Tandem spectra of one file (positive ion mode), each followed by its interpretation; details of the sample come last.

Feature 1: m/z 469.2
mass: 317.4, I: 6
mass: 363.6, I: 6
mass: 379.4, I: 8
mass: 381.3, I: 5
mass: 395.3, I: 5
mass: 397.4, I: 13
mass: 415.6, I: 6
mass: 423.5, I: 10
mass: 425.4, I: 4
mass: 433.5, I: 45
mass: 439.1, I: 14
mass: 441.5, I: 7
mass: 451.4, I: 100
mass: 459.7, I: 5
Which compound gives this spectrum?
Best ion formula, uncertain: C24H37O9+. This spectrum alone may not be enough to confirm it. tR 15.2 min.

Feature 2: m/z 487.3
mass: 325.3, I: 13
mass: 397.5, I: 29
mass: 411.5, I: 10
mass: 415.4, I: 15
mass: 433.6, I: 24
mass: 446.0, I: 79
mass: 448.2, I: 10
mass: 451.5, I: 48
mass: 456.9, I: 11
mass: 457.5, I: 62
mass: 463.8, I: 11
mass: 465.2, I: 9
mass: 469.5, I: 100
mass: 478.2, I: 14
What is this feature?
Best ion formula, uncertain: C27H43N4O4+. This spectrum alone may not be enough to confirm it. tR 15.6 min.

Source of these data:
Species: Actaea racemosa
Mass spectrometer: LTQ XL
Material: seed extract
Data set: Analysis of botanicals and botanical supplements by LC-MS/MS-based molecular networking: approaches for annotating plant metabolites and authentication
